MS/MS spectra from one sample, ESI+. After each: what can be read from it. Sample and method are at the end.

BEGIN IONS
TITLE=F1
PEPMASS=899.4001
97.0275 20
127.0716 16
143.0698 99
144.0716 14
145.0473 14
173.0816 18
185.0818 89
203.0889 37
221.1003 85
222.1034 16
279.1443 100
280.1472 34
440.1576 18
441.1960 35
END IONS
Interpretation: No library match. No formula scored well. Fragments with one fitting formula: 173.0816 C9H9N4+, 143.0698 C7H11O3+. Observed at 1.8 min.

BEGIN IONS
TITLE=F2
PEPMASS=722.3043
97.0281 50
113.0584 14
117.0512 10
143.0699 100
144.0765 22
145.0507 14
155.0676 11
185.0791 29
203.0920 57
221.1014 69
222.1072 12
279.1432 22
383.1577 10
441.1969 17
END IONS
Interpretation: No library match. No formula scored well. Fragments with one fitting formula: 145.0507 C7H5N4+, 144.0765 C5H10N3O2+, 143.0699 C7H11O3+, 97.0281 C5H5O2+. Observed at 1.9 min.

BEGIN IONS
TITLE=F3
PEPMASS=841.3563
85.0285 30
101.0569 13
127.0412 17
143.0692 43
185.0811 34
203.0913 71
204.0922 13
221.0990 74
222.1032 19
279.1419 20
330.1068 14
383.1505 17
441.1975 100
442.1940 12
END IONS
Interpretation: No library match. No formula scored well. Fragments with one fitting formula: 85.0285 C4H5O2+. Observed at 1.8 min.

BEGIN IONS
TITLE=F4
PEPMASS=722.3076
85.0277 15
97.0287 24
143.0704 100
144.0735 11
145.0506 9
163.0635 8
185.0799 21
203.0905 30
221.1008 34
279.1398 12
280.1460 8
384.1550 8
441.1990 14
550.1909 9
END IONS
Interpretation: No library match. No formula scored well. Fragments with one fitting formula: 145.0506 C7H5N4+, 85.0277 C4H5O2+. Observed at 1.8 min.

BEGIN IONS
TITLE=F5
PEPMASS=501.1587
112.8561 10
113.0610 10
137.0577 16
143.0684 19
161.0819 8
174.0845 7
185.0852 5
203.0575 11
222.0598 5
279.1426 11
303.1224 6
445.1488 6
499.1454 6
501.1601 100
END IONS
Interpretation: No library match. No formula scored well. Fragments with one fitting formula: 161.0819 C8H9N4+. Observed at 1.9 min.

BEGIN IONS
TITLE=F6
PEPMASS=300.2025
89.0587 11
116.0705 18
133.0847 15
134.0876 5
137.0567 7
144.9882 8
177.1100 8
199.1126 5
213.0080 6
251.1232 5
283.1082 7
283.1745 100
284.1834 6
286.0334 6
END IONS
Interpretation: [M+NH4]+ of C12H26O7; best candidate, uncertain: Hexaethylene glycol, OCCOCCOCCOCCOCCOCCO. This scan alone may not settle the call. (p = 0.54). Observed at 1.8 min.
Structure candidates for C12H26O7 [M+NH4]+, most likely first: 54% Hexaethylene glycol, OCCOCCOCCOCCOCCOCCO | 46% none of these

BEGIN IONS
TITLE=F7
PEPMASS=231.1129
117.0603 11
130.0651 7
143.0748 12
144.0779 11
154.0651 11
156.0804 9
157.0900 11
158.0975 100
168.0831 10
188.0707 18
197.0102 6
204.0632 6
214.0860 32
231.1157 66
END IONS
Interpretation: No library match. No formula scored well. Neutral losses: NH3 to 214.0860. Fragments with one fitting formula: 156.0804 C11H10N+, 130.0651 C9H8N+. Observed at 1.8 min.

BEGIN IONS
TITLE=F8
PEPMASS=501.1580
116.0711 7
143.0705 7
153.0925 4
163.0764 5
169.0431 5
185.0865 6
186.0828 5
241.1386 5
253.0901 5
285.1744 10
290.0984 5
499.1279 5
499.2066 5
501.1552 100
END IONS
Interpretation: Tentative composition C20H30NaO13+. This scan alone may not settle the call. Observed at 1.9 min.

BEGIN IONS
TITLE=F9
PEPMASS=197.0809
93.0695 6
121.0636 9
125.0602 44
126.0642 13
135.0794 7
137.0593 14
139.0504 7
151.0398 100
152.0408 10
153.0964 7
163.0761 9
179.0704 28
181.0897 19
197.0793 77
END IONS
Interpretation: The ion is C10H13O4+. This scan alone may not settle the call. Observed at 1.9 min.

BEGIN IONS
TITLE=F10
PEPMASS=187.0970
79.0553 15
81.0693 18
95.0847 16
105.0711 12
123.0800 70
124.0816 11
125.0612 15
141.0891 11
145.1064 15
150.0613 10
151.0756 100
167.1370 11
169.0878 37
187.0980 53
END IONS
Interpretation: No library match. No formula scored well. Neutral losses: 2 H2O to 151.0756, CH2O2 + H2O to 123.0800. Fragments with one fitting formula: 123.0800 C8H11O+, 81.0693 C6H9+. Observed at 2.0 min.

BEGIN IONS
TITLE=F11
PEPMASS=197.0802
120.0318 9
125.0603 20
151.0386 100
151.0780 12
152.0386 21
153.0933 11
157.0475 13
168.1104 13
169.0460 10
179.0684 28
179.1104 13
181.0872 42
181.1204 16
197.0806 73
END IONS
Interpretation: The ion is C10H13O4+. This scan alone may not settle the call. Observed at 2.0 min.

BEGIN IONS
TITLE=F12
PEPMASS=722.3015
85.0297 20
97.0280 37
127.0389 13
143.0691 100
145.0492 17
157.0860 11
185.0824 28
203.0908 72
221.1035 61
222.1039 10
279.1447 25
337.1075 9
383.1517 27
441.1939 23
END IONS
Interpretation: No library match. No formula scored well. Fragments with one fitting formula: 145.0492 C6H9O4+, 127.0389 C6H7O3+, 97.0280 C5H5O2+. Observed at 1.8 min.

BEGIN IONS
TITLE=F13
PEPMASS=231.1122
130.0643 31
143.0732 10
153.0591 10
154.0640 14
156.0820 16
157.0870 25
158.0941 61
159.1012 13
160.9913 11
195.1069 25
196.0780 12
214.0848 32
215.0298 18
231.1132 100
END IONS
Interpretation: The ion is C13H15N2O2+. This scan alone may not settle the call. Observed at 1.7 min.

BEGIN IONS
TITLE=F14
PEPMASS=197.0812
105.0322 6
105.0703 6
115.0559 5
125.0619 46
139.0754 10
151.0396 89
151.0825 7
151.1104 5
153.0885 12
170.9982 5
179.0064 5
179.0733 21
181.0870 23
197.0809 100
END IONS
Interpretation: The ion is C10H13O4+. This scan alone may not settle the call. Observed at 2.0 min.

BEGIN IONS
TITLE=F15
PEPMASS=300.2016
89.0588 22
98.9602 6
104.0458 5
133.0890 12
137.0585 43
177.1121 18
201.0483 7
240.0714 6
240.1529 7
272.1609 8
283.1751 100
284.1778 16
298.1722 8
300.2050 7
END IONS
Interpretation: [M+NH4]+ of C12H26O7; best candidate, uncertain: Hexaethylene glycol, OCCOCCOCCOCCOCCOCCO. This scan alone may not settle the call. (p = 0.54). Observed at 1.8 min.
Structure candidates for C12H26O7 [M+NH4]+, most likely first: 54% Hexaethylene glycol, OCCOCCOCCOCCOCCOCCO | 46% none of these

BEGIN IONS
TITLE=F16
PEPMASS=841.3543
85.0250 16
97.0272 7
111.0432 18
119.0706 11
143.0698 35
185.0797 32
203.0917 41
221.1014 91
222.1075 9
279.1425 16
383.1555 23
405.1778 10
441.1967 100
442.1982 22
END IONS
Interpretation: Likely formula C33H60O24 ([M+H]+, ion C33H61O24+). (p = 0.74). Observed at 1.8 min.

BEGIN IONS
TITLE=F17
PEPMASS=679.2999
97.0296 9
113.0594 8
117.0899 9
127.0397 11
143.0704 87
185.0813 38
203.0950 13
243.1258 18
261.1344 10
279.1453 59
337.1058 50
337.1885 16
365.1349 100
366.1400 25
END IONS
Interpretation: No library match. No formula scored well. Fragments with one fitting formula: 113.0594 C6H9O2+. Observed at 1.7 min.

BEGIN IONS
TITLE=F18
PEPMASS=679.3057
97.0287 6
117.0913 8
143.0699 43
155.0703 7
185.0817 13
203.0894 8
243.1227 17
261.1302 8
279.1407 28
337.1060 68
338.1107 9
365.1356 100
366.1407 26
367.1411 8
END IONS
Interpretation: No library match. No formula scored well. Fragments with one fitting formula: 143.0699 C7H11O3+. Observed at 1.7 min.

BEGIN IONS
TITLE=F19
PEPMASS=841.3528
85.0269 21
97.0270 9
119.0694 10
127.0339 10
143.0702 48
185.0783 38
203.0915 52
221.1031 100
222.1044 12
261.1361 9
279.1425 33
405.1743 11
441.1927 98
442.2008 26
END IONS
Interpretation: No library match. No formula scored well. Fragments with one fitting formula: 143.0702 C7H11O3+, 119.0694 C5H11O3+. Observed at 1.8 min.

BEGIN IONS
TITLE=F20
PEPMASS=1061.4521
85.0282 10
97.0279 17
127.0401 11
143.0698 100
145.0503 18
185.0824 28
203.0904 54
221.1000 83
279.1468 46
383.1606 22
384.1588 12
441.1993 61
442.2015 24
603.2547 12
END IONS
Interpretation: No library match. No formula scored well. Fragments with one fitting formula: 145.0503 C7H5N4+, 143.0698 C7H11O3+, 97.0279 C5H5O2+, 85.0282 C4H5O2+. Observed at 1.8 min.

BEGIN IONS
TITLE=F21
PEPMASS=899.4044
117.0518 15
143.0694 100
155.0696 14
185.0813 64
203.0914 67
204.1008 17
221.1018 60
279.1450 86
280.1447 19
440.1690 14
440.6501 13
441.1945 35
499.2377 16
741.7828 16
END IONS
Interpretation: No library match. No formula scored well. Fragments with one fitting formula: 155.0696 C8H11O3+, 143.0694 C7H11O3+. Observed at 1.8 min.

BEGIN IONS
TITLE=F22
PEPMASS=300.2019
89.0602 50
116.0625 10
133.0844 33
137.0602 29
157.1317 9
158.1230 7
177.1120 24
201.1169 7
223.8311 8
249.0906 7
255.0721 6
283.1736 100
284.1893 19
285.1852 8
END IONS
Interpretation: [M+NH4]+ of C12H26O7; best candidate, uncertain: Hexaethylene glycol, OCCOCCOCCOCCOCCOCCO. (p = 0.56). Observed at 1.8 min.
Structure candidates for C12H26O7 [M+NH4]+, most likely first: 56% Hexaethylene glycol, OCCOCCOCCOCCOCCOCCO | 44% none of these

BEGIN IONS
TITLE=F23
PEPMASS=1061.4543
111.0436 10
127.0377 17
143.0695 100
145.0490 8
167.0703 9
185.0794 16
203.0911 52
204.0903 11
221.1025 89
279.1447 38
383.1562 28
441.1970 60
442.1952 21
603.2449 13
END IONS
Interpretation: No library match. No formula scored well. Fragments with one fitting formula: 145.0490 C6H9O4+, 143.0695 C7H11O3+, 111.0436 C6H7O2+. Observed at 1.7 min.

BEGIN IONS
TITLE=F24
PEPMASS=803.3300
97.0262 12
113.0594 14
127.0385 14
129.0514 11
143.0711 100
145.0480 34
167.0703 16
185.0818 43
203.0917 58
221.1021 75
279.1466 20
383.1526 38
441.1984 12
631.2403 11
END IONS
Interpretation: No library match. No formula scored well. Fragments with one fitting formula: 127.0385 C6H7O3+, 113.0594 C6H9O2+. Observed at 1.8 min.

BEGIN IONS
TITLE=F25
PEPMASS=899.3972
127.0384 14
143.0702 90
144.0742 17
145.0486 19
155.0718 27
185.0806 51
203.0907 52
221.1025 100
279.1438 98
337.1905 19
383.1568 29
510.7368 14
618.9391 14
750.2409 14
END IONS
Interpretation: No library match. No formula scored well. Fragments with one fitting formula: 143.0702 C7H11O3+, 127.0384 C6H7O3+. Observed at 1.9 min.

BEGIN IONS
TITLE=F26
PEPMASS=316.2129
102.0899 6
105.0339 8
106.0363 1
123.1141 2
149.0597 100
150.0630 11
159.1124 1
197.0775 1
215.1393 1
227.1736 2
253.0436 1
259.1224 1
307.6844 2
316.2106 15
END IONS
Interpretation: Tentative composition C16H30NO5+. This scan alone may not settle the call. (p = 0.77). Observed at 2.0 min.

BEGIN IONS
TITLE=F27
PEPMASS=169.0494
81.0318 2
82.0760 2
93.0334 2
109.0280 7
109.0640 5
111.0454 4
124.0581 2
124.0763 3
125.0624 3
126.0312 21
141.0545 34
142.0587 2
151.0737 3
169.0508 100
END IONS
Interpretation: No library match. Candidate ion formulas, none certain: C8H9O4+, score 0.95. If right, neutral C8H8O4, [M+H]+. Neutral losses: CO to 141.0545, C2H4O2 to 109.0280. Fragments with one fitting formula: 141.0545 C7H9O3+, 109.0640 C7H9O+, 109.0280 C6H5O2+, 93.0334 C6H5O+. Observed at 1.8 min.

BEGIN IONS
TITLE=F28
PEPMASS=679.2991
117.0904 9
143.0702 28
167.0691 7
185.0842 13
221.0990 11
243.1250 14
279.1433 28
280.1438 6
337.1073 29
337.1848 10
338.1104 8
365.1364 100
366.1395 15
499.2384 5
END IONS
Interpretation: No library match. No formula scored well. Fragments with one fitting formula: 143.0702 C7H11O3+, 117.0904 C6H13O2+. Observed at 1.7 min.

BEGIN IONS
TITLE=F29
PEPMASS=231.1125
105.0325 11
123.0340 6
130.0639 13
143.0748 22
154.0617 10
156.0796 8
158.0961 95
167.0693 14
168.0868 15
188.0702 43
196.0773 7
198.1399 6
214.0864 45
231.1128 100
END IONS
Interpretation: Tentatively Tetrahydroharman-3-carboxylic acid, CC1NC(C(=O)O)Cc2c1[nH]c1ccccc21 or a related isomer (C13H14N2O2, [M+H]+). (p = 0.56). Observed at 1.8 min.
Structure candidates for C13H14N2O2 [M+H]+, most likely first: 44% Tetrahydroharman-3-carboxylic acid, CC1NC(C(=O)O)Cc2c1[nH]c1ccccc21 | 56% none of these

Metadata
Sample origin: Homo sapiens
Mass spectrometer: maXis
Study design: Stool samples from people who do or do not consume fermented foods were analysed by untargeted LC-MS/MS to find metabolites linked to fermented food consumption. Samples come from a 4-week longitudinal cohort.
Sample: material: feces
Data set: Danone fermentation study
Repository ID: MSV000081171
